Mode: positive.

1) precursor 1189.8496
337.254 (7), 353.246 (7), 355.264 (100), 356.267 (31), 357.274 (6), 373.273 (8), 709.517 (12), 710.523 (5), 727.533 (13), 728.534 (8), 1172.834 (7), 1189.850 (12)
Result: Tentative composition C72H117O13+. Estimated probability 0.56. Retention time: 10.1 min.
Possible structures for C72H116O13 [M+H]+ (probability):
- CC(CCC(=O)OC1CCC2(C)C(C1)CC(OC(=O)CCC(C)C1CCC3C4C(O)CC5CC(O)CCC5(C)C4CC(O)C13C)C1C2CC(O)C2(C)C(C(C)CCC(=O)O)CCC12)C1CCC2C3C(O)CC4CC(O)CCC4(C)C3CC(O)C12C, p=20%
- other, p=80%
Peak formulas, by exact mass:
- 1189.850 precursor
- 727.533 C41H75O10+
- 709.517 C48H69O4+
- 373.273 C24H37O3+
- 355.264 C24H35O2+
- 353.246 C24H33O2+

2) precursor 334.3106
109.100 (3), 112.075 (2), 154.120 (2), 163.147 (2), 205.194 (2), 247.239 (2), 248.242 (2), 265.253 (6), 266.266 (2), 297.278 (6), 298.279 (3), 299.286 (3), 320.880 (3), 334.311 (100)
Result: Tentative composition C22H40NO+. Retention time: 10.2 min.

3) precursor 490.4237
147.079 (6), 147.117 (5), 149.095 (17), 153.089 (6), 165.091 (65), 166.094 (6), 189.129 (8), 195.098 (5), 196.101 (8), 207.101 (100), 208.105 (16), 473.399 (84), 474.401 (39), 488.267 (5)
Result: [M+NH4]+ of C31H52O3; probably alpha-TOCHOPHERYL ACETATE, CC(=O)Oc1c(C)c(C)c2c(c1C)CCC(C)(CCCC(C)CCCC(C)CCCC(C)C)O2 or a near isomer. Estimated probability 0.79. Retention time: 10.2 min.
Possible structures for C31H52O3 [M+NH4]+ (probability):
- alpha-TOCHOPHERYL ACETATE, CC(=O)Oc1c(C)c(C)c2c(c1C)CCC(C)(CCCC(C)CCCC(C)CCCC(C)C)O2, p=79%
- other, p=21%
Peak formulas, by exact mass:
- 473.399 C31H53O3+ loss of NH3
- 207.101 C12H15O3+
- 165.091 C10H13O2+
- 149.095 C10H13O+
- 147.117 C11H15+
- 147.079 C10H11O+

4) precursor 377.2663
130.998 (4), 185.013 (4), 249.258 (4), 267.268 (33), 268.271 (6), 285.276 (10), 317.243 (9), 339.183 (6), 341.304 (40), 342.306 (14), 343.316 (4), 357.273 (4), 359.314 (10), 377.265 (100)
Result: Tentative composition C21H38NaO4+. This scan alone may not settle the call. Retention time: 10.2 min.

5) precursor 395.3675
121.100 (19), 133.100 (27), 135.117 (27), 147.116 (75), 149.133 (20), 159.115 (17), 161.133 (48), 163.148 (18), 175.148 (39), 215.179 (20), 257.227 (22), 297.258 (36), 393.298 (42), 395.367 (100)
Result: Tentative composition C29H47+. Estimated probability 0.84. Retention time: 10.2 min.
Possible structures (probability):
- CCC(C=CC1CC23CCC4C(CC=C5CC(C)CCC54C)C2CCC13)C(C)C as [M+H]+, p=6%
- C=C1CCC(C)CC1=CC=C1CCCC2(C)C1CCC2C(C)C=CC(C)C(C)C as [M+H]+, p=5%
- Petrosterol, CC(CCC(C)C1CCC2C3CC=C4CC(O)CCC4(C)C3CCC12C)C1CC1C as [M+H-H2O]+, p=4%
- other, p=85%
Peak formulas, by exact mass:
- 395.367 precursor
- 297.258 C22H33+ loss of C7H14
- 257.227 C19H29+
- 215.179 C16H23+
- 175.148 C13H19+
- 163.148 C12H19+
- 161.133 C12H17+
- 147.116 C11H15+
- 135.117 C10H15+
- 133.100 C10H13+
- 121.100 C9H13+

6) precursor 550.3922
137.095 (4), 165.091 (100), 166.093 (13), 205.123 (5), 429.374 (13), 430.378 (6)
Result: Tentative composition C32H56NO4S+. Estimated probability 0.58. Retention time: 10.3 min.
Peak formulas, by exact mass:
- 205.123 C13H17O2+
- 165.091 C10H13O2+
- 137.095 C9H13O+

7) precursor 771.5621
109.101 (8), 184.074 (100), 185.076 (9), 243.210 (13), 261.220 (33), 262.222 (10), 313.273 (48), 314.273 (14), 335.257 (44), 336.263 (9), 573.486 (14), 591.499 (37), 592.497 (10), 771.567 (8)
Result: Neutral losses: C6H12O6 to 591.499. By mass alone: 109.101 C8H13+. Retention time: 10.4 min.

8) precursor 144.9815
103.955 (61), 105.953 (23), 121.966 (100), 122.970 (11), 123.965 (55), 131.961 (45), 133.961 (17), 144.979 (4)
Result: Reads as inorganic or metal-containing ion. Estimated probability 0.80. Retention time: 10.4 min.

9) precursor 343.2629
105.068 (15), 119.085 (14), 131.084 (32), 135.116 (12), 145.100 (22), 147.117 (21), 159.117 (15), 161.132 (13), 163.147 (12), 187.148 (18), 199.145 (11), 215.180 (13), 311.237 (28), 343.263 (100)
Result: Composition C23H35O2+; not identified further. Estimated probability 0.94. Retention time: 10.5 min.
Peak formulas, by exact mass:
- 343.263 precursor
- 311.237 C22H31O+ loss of CH4O
- 215.180 C16H23+
- 187.148 C14H19+
- 163.147 C12H19+
- 161.132 C12H17+
- 159.117 C12H15+
- 147.117 C11H15+
- 145.100 C11H13+
- 135.116 C10H15+
- 119.085 C9H11+

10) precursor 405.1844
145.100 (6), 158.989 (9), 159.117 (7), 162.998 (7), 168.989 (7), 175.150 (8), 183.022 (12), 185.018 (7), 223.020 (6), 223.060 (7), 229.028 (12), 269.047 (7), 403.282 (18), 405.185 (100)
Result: By mass alone: 159.117 C12H15+, 145.100 C11H13+. Retention time: 10.5 min.

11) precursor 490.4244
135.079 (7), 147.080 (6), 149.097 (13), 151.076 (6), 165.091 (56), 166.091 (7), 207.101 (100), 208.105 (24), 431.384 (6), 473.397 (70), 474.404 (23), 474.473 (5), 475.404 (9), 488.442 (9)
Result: [M+NH4]+ of C31H52O3; probably alpha-TOCHOPHERYL ACETATE, CC(=O)Oc1c(C)c(C)c2c(c1C)CCC(C)(CCCC(C)CCCC(C)CCCC(C)C)O2 or a near isomer. Estimated probability 0.79. Retention time: 10.6 min.
Possible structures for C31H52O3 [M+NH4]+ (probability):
- alpha-TOCHOPHERYL ACETATE, CC(=O)Oc1c(C)c(C)c2c(c1C)CCC(C)(CCCC(C)CCCC(C)CCCC(C)C)O2, p=79%
- other, p=21%
Peak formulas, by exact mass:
- 474.404 C31H54O3+•
- 473.397 C31H53O3+ loss of NH3
- 207.101 C12H15O3+
- 165.091 C10H13O2+
- 149.097 C10H13O+
- 147.080 C10H11O+

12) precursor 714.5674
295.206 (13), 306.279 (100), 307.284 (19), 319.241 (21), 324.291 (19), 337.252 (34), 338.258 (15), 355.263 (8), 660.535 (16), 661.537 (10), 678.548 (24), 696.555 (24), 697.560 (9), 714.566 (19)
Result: Neutral losses: H2O to 696.555, 2 H2O to 678.548, 3 H2O to 660.535. Retention time: 10.7 min.

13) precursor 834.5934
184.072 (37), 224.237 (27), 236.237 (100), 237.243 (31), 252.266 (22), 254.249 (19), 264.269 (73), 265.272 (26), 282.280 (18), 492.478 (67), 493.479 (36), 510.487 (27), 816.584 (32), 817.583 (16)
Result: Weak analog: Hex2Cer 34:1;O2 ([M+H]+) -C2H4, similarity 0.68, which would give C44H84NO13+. Neutral losses: H2O to 816.584, C12H20O10 to 510.487. Retention time: 10.7 min.

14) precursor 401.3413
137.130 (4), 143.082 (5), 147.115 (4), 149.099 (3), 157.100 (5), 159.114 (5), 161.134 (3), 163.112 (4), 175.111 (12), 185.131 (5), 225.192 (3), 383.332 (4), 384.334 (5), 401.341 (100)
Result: Likely formula C27H44O2 ([M+H]+, ion C27H45O2+). Retention time: 10.8 min.

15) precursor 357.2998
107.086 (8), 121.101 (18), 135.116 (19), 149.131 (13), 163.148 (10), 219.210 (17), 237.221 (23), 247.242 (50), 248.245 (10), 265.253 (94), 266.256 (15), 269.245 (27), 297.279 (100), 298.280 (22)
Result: Likely formula C21H40O4 ([M+H]+, ion C21H41O4+). Estimated probability 0.99. Retention time: 10.8 min.
Possible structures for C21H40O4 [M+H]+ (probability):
- methyl 10-acetyloxyoctadecanoate, CCCCCCCCC(CCCCCCCCC(=O)OC)OC(C)=O, p=7%
- methyl 9-acetyloxyoctadecanoate, CCCCCCCCCC(CCCCCCCC(=O)OC)OC(C)=O, p=6%
- methyl 3-acetyloxyoctadecanoate, CCCCCCCCCCCCCCCC(CC(=O)OC)OC(C)=O, p=5%
- other, p=82%
Peak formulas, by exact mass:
- 297.279 C19H37O2+ loss of C2H4O2
- 265.253 C18H33O+ loss of C3H8O3
- 247.242 C18H31+
- 237.221 C16H29O+
- 163.148 C12H19+
- 149.131 C11H17+
- 135.116 C10H15+
- 121.101 C9H13+
- 107.086 C8H11+

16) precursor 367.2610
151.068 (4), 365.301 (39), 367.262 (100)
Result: Composition C23H36NaO2+; not identified further. This ion alone may not settle the call. Retention time: 10.8 min.

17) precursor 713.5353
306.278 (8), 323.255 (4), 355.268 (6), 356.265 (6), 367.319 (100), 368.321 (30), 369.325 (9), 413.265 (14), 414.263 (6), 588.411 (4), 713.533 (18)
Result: Likely formula C42H74O7 ([M+Na]+, ion C42H74NaO7+). This ion alone may not settle the call. Estimated probability 0.83. Retention time: 10.9 min.
Peak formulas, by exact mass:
- 713.533 precursor
- 413.265 C24H38NaO4+
- 323.255 C18H36NaO3+

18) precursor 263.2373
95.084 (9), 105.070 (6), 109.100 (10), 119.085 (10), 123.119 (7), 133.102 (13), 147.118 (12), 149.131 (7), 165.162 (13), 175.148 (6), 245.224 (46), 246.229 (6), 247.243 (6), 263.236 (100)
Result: Composition C18H31O+; not identified further. Possibly formed in the source. Retention time: 10.9 min.

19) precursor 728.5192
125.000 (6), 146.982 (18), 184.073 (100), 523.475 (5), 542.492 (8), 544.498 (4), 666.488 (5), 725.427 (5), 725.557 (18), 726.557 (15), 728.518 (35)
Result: Likely formula C40H74NO8P ([M+H]+, ion C40H75NO8P+). Estimated probability 0.86. Retention time: 10.9 min.
Peak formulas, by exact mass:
- 728.518 precursor
- 542.492 C36H64NO2+
- 184.073 C5H15NO4P+
- 125.000 C2H6O4P+

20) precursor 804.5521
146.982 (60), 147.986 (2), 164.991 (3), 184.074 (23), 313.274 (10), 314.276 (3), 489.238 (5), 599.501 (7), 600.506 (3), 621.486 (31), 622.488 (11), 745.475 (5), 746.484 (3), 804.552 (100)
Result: Likely formula C44H80NO8P ([M+Na]+, ion C44H80NNaO8P+). Estimated probability 0.89. Retention time: 10.9 min.
Peak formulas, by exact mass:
- 804.552 precursor
- 745.475 C41H71NaO8P+ loss of C3H9N
- 600.506 C33H72NNaO4P+
- 489.238 C25H39NaO6P+
- 313.274 C19H37O3+
- 164.991 C2H7NaO5P+
- 146.982 C2H5NaO4P+

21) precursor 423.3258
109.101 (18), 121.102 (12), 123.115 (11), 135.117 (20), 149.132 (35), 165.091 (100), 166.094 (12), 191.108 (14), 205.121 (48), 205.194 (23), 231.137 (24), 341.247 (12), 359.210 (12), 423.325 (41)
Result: Tentative composition C29H43O2+. Estimated probability 0.90. Retention time: 10.9 min.
Possible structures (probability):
- Vatiquinone, CC(C)=CCCC(C)=CCCC(C)=CCCC(C)(O)CCC1=C(C)C(=O)C(C)=C(C)C1=O as [M+H-H2O]+, p=25%
- CC(C)=CCCC(C)=CC=CC(C)=CCCC1(C)CCc2c(C)c(O)c(C)c(C)c2O1 as [M+H]+, p=17%
- other, p=58%
Peak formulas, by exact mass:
- 423.325 precursor
- 341.247 C23H33O2+ loss of C6H10
- 231.137 C15H19O2+
- 205.194 C15H25+
- 205.121 C13H17O2+
- 165.091 C10H13O2+
- 149.132 C11H17+
- 135.117 C10H15+
- 121.102 C9H13+
- 109.101 C8H13+

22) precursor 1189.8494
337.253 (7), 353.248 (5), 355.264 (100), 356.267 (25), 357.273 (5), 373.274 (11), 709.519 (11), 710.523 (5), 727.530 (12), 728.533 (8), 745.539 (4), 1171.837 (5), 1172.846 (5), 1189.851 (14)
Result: Tentative composition C72H117O13+. Estimated probability 0.56. Retention time: 10.9 min.
Possible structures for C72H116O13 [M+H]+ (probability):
- CC(CCC(=O)OC1CCC2(C)C(C1)CC(OC(=O)CCC(C)C1CCC3C4C(O)CC5CC(O)CCC5(C)C4CC(O)C13C)C1C2CC(O)C2(C)C(C(C)CCC(=O)O)CCC12)C1CCC2C3C(O)CC4CC(O)CCC4(C)C3CC(O)C12C, p=27%
- other, p=73%
Peak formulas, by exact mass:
- 1189.851 precursor
- 1171.837 C72H115O12+ loss of H2O
- 745.539 C48H73O6+
- 709.519 C48H69O4+
- 373.274 C24H37O3+
- 355.264 C24H35O2+
- 353.248 C24H33O2+
- 337.253 C24H33O+

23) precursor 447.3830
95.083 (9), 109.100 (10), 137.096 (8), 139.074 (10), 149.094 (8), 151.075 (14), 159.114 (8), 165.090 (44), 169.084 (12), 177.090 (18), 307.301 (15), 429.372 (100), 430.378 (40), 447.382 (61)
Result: Likely formula C29H50O3 ([M+H]+, ion C29H51O3+). Estimated probability 0.89. Retention time: 10.9 min.
Possible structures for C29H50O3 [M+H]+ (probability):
- Tocopherylquinone, CC1=C(C)C(=O)C(CCC(C)(O)CCCC(C)CCCC(C)CCCC(C)C)=C(C)C1=O, p=47%
- CCCCCCCCCCCCCCCCC(C)(O)CCC1=C(C)C(=O)C(C)=C(C)C1=O, p=3%
- other, p=50%
Peak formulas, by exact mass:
- 447.382 precursor
- 430.378 C29H50O2+•
- 429.372 C29H49O2+ loss of H2O
- 177.090 C11H13O2+
- 165.090 C10H13O2+
- 151.075 C9H11O2+
- 137.096 C9H13O+

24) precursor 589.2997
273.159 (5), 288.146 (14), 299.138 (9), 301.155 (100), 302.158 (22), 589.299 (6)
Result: [M+H]+ of C33H40N4O6; a weak lead is CCC1=C(C)C(=O)NC1=Cc1[nH]c(Cc2[nH]c(CC3=NC(=O)C(C)=C3CC)c(CCC(=O)O)c2C)c(C)c1CCC(=O)O or something close to it. Estimated probability 0.50. Retention time: 11.0 min.
Possible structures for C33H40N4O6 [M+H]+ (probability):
- CCC1=C(C)C(=Cc2[nH]c(Cc3[nH]c(C=C4NC(=O)C(CC)=C4C)c(C)c3CCC(=O)O)c(CCC(=O)O)c2C)NC1=O, p=25%
- CCC1=C(C)C(=Cc2[nH]c(Cc3[nH]c(C=C4NC(=O)C(C)=C4CC)c(C)c3CCC(=O)O)c(CCC(=O)O)c2C)NC1=O, p=20%
- CCC1=C(C)C(=O)N=C1Cc1[nH]c(Cc2[nH]c(CC3=NC(=O)C(C)=C3CC)c(C)c2CCC(=O)O)c(CCC(=O)O)c1C, p=6%
- CCC1=C(C)C(=O)NC1=Cc1[nH]c(Cc2[nH]c(CC3=NC(=O)C(C)=C3CC)c(CCC(=O)O)c2C)c(C)c1CCC(=O)O, p=4%
- other, p=45%
Peak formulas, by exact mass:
- 589.299 precursor
- 301.155 C17H21N2O3+
- 299.138 C17H19N2O3+
- 288.146 C16H20N2O3+•
- 273.159 C16H21N2O2+

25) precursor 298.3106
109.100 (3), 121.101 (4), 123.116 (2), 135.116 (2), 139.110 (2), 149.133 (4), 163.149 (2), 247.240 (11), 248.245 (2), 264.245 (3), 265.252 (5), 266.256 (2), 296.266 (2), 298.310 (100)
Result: Tentative composition C19H40NO+. Retention time: 11.0 min.

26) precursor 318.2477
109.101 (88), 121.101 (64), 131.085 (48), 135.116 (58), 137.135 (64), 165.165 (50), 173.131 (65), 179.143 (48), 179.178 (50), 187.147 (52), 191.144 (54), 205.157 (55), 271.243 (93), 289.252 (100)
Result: By mass alone: 109.101 C8H13+. Retention time: 11.1 min.

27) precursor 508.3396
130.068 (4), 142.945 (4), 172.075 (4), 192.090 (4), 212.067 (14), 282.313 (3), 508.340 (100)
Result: Tentative composition C30H47NNaO4+. This ion alone may not settle the call. Estimated probability 0.69. Retention time: 11.2 min.
Peak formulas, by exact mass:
- 508.340 precursor
- 212.067 C11H11NNaO2+
- 172.075 C11H10NO+

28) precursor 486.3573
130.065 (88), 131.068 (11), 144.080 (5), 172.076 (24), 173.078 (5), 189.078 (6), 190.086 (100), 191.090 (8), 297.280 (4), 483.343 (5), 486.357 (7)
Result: Tentative composition C30H48NO4+. Estimated probability 0.70. Retention time: 11.2 min.
Peak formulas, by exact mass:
- 297.280 C19H37O2+
- 190.086 C11H12NO2+
- 172.076 C11H10NO+
- 144.080 C10H10N+
- 130.065 C9H8N+

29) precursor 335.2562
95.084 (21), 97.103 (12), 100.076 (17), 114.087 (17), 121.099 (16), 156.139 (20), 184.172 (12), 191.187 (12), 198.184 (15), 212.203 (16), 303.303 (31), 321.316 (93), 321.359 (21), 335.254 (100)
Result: By mass alone: 156.139 C9H18NO+, 100.076 C5H10NO+. Retention time: 11.2 min.

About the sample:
Species: Homo sapiens
Mass spectrometer: maXis
Study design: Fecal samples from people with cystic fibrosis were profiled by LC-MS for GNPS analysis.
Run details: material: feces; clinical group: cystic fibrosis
Data set: CF Fecal study
